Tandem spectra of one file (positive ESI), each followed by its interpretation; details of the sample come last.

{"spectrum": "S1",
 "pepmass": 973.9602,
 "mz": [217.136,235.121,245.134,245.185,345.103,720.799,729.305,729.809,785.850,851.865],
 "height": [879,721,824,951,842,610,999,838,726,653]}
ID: No formula scored well. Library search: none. Observed at 258 s.

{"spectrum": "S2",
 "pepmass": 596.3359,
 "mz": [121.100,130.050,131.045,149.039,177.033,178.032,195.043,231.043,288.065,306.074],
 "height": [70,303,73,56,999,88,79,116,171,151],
 "label": ["C9H13+","C5H8NO3+","C4H7N2O3+","","","C9H8NOS+","","C8H11N2O4S+","","C10H16N3O6S+"]}
ID: Ion formula probably C30H50N3O7S+. Observed at 355 s.

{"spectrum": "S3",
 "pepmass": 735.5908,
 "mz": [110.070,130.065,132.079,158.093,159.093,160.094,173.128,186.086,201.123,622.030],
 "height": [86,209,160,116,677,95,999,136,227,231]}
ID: Low-mass fragments fit 173.128 C8H17N2O2+, 130.065 C9H8N+. Commonly read as 130.065 (indole methylene), though other structures fit. No formula scored well. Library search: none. Observed at 235 s.

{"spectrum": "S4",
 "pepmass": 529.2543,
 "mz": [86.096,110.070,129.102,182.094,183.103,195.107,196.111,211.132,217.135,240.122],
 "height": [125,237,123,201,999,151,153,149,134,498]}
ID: Low-mass fragments fit 129.102 C6H13N2O+, 86.096 C5H12N+. No formula scored well. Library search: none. Observed at 238 s.

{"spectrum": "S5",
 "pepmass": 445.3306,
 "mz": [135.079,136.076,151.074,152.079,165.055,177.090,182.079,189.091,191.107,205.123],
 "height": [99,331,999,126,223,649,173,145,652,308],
 "label": ["","","","","C9H9O3+","C11H13O2+","","C12H13O2+","C12H15O2+","C13H17O2+"]}
ID: Composition C28H45O4+; not identified further. Likely class: Prenol lipids. Observed at 458 s.

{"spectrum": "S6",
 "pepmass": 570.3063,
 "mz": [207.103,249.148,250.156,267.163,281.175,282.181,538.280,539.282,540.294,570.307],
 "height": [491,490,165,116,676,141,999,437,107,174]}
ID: Neutral losses: CH2O to 540.294, CH4O to 538.280. No formula scored well. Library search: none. Observed at 355 s.

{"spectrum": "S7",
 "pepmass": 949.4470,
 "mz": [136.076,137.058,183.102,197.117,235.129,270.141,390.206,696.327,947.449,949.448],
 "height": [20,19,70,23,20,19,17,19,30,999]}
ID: Low-mass fragments fit 136.076 C8H10NO+. Commonly read as 136.076 (tyrosine immonium), though other structures fit. No formula scored well. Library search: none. Observed at 351 s.

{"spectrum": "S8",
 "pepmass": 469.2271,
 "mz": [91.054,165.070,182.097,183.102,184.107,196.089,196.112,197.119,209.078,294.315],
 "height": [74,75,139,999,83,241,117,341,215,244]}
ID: Low-mass fragments fit 91.054 C7H7+. No formula scored well. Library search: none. Observed at 439 s.

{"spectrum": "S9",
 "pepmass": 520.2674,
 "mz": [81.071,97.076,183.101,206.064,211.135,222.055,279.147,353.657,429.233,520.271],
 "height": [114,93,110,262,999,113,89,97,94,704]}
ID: Low-mass fragments fit 97.076 C5H9N2+. No formula scored well. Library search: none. Observed at 428 s.

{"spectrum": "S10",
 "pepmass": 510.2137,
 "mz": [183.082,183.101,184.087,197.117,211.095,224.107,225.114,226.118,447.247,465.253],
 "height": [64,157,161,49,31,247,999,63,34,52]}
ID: No formula scored well. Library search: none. Observed at 298 s.

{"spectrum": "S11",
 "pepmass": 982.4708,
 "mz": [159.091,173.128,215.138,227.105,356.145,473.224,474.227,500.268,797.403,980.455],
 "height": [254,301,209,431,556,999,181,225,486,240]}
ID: Low-mass fragments fit 173.128 C8H17N2O2+, 159.091 C10H11N2+. Commonly read as 159.091 (tryptophan immonium), though other structures fit. No formula scored well. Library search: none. Observed at 233 s.

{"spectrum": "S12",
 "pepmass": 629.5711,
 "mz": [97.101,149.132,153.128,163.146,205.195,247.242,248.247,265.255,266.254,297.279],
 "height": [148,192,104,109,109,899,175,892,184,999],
 "label": ["C7H13+","C11H17+","","","C15H25+","C18H31+","","","","C19H37O2+"]}
ID: Composition C38H77O6+; not identified further. A better scan would help confirm this. Observed at 482 s.

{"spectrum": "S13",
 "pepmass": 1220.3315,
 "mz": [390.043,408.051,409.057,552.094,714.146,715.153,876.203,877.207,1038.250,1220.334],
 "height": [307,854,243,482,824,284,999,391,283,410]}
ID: No formula scored well. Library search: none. Observed at 197 s.

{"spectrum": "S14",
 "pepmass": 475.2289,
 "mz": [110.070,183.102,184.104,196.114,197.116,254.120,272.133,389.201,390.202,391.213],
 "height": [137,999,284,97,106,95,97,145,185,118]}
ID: No formula scored well. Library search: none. Observed at 354 s.

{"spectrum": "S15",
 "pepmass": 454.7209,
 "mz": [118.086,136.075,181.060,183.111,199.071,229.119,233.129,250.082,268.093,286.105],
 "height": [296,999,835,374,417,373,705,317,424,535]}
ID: Low-mass fragments fit 118.086 C5H12NO2+. No formula scored well. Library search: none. Observed at 185 s.

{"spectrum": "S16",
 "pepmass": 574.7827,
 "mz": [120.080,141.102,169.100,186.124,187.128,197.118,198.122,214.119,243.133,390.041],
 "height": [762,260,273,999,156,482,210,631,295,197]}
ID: Low-mass fragments fit 141.102 C7H13N2O+, 120.080 C8H10N+. Commonly read as 120.080 (phenylalanine immonium), though other structures fit. No formula scored well. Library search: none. Observed at 209 s.

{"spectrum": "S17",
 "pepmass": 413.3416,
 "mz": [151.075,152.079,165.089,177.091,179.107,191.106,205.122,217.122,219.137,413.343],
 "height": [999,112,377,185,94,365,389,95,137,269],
 "label": ["C9H11O2+","","","C11H13O2+","C11H15O2+","C12H15O2+","C13H17O2+","C14H17O2+","C14H19O2+","C28H45O2+ (precursor)"]}
ID: [M+H]+ of C28H44O2; a weak lead is CC(C)=CCCC(C)CCCC(C)=CCCC1(C)CCc2cc(O)c(C)c(C)c2O1 or something close to it. Likely class: Prenol lipids. Observed at 469 s.
Possible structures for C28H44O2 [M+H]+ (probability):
CC(C)=CCCC(C)CCCC(C)=CCCC1(C)CCc2cc(O)c(C)c(C)c2O1: 37%
CC(=CCCC1(C)CCc2c(C)c(O)cc(C)c2O1)CCC=C(C)CCCC(C)C: 20%
C=CC(C(C)CCC=C(C)CCCC(C)C)C1(C)CCc2c(C)c(O)cc(C)c2O1: 3%
none of these: 40%

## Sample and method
Source: Mus musculus
Instrument: impact
Material: caecum tissue
Method: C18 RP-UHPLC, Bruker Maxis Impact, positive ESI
Extract: methanol-water (1:1)
Health: healthy
Title: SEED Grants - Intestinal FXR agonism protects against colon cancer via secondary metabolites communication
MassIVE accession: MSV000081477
